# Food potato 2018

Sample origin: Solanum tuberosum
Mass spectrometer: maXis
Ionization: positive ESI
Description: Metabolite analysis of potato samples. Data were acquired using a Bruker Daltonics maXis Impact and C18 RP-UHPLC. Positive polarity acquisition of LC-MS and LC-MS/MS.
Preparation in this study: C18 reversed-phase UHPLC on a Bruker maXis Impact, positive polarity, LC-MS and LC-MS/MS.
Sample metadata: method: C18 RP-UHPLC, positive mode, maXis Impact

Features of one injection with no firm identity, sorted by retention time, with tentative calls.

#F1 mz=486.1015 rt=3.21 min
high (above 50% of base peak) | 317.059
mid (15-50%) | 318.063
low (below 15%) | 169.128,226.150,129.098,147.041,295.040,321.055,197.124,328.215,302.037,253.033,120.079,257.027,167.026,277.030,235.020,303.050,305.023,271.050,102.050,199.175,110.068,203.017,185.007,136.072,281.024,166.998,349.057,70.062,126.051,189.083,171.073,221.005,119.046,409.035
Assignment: No confident match or formula.

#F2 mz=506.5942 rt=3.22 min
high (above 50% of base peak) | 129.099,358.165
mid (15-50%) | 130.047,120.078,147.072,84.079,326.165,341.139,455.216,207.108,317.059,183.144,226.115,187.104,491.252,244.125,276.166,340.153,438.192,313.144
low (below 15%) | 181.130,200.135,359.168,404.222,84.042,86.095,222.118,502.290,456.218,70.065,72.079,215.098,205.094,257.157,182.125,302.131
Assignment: Fragments with one fitting formula: 84.079 C5H10N+, 72.079 C4H10N+, 70.065 C4H8N+.

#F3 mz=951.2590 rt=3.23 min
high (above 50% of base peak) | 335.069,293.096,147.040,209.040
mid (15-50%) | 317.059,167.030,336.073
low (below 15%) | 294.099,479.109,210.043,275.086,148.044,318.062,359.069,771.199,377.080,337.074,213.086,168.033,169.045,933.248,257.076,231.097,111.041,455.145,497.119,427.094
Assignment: Best ion formula, uncertain: C43H49O24+. The selected precursor is its M+2 isotope peak. Confidence 0.67.

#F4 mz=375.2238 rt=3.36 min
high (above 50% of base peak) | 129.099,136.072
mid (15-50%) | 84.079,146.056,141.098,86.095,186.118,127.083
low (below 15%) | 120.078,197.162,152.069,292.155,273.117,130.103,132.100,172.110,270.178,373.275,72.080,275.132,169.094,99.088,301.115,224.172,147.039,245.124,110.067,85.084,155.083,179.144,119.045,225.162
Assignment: Fragments with one fitting formula: 86.095 C5H12N+, 84.079 C5H10N+, 72.080 C4H10N+.

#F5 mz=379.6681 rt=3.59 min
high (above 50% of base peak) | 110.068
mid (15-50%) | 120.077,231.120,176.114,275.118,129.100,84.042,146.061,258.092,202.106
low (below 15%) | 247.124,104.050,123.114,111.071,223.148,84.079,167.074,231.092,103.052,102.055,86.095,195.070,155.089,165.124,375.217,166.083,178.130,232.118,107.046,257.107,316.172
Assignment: Fragments with one fitting formula: 102.055 C4H8NO2+, 86.095 C5H12N+, 84.079 C5H10N+.

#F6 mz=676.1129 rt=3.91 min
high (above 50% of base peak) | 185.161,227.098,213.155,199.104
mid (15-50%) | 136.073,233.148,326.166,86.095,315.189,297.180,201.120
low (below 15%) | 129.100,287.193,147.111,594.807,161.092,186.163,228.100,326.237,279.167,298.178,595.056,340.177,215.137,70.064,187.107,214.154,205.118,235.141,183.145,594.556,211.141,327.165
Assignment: Fragments with one fitting formula: 147.111 C6H15N2O2+, 86.095 C5H12N+, 70.064 C4H8N+.

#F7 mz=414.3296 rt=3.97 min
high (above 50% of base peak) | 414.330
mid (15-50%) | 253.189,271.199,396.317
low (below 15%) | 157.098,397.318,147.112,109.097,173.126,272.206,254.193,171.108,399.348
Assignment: Losses from the precursor: H2O to 396.317. Candidate ion formulas, none certain: C22H44N3O4+ (59% of fragment height).

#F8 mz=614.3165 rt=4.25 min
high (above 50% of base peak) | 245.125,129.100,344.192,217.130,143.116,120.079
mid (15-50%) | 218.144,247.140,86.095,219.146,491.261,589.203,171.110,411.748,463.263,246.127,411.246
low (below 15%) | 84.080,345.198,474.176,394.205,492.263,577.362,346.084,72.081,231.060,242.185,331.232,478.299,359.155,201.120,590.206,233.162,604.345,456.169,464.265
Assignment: Fragments with one fitting formula: 86.095 C5H12N+, 84.080 C5H10N+, 72.081 C4H10N+.

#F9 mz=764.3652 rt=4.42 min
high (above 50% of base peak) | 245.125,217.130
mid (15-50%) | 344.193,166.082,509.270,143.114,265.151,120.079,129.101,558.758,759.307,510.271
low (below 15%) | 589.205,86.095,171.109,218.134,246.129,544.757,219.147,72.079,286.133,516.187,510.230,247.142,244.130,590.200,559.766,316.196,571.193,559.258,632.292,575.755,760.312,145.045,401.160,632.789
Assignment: Fragments with one fitting formula: 86.095 C5H12N+.

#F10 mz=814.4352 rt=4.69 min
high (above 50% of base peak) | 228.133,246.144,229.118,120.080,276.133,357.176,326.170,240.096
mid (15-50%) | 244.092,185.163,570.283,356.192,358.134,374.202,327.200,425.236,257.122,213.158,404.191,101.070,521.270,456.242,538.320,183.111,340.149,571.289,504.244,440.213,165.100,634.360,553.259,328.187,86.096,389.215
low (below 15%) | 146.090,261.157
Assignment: Fragments with one fitting formula: 101.070 C4H9N2O+, 86.096 C5H12N+.

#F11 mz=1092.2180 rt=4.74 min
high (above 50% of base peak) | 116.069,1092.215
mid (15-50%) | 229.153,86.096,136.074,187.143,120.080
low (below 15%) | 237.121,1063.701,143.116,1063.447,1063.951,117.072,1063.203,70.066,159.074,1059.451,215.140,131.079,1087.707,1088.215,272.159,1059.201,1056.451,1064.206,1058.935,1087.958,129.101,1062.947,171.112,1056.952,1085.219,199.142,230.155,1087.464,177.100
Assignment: Fragments with one fitting formula: 116.069 C5H10NO2+, 86.096 C5H12N+, 70.066 C4H8N+.

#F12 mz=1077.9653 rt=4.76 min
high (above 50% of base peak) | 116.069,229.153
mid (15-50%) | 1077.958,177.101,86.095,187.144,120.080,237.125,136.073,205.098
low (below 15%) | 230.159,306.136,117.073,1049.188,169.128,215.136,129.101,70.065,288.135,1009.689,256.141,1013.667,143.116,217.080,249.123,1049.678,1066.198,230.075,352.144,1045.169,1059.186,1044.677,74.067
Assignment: Fragments with one fitting formula: 116.069 C5H10NO2+, 86.095 C5H12N+, 70.065 C4H8N+.

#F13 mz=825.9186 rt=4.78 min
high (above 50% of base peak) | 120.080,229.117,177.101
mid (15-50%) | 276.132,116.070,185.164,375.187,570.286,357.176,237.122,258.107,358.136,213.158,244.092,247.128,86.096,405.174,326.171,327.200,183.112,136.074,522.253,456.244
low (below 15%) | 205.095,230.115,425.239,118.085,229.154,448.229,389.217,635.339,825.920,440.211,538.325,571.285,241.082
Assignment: Fragments with one fitting formula: 118.085 C5H12NO2+, 116.070 C5H10NO2+, 86.096 C5H12N+.

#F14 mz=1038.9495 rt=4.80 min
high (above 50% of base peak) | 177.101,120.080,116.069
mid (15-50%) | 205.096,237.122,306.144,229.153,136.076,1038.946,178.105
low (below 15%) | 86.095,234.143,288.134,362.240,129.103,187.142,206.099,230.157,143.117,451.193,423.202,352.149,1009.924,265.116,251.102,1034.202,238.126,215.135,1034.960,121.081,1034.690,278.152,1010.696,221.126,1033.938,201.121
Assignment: Fragments with one fitting formula: 136.076 C8H10NO+, 116.069 C5H10NO2+, 86.095 C5H12N+.

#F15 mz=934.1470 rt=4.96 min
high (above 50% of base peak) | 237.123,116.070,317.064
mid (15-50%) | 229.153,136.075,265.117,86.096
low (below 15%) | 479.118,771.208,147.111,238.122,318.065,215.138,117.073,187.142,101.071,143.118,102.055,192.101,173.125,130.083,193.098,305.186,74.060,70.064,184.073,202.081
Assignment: Fragments with one fitting formula: 147.111 C6H15N2O2+, 143.118 C7H15N2O+, 116.070 C5H10NO2+, 102.055 C4H8NO2+, 101.071 C4H9N2O+, 86.096 C5H12N+, 74.060 C3H8NO+, 70.064 C4H8N+.

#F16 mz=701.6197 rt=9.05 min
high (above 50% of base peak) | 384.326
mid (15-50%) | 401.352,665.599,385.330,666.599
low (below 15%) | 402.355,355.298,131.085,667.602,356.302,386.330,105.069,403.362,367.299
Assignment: Best ion formula, uncertain: C44H81N2O4+. Likely class: Fatty Acyls. Confidence 0.67.
Peak formulas, by exact mass: m/z 131.085 C10H11+; m/z 355.298 C25H39O+; m/z 384.326 C26H42NO+; m/z 401.352 C26H45N2O+; m/z 666.599 C44H78N2O2+•
Possible structures for C44H80N2O4 [M+H]+ (probability): 0.28 CCCCCCC(O)CCCCCCCCCCC(=O)NCc1cccc(CNC(=O)CCCCCCCCCCC(O)CCCCCC)c1; 0.17 CCCCCCC(O)CCCCCCCCCCC(=O)NCc1ccc(CNC(=O)CCCCCCCCCCC(O)CCCCCC)cc1; 0.03 CCCCCCCC(O)CCCCCCCCCC(=O)NCc1cccc(CNC(=O)CCCCCCCCCC(O)CCCCCCC)c1; 0.52 something else
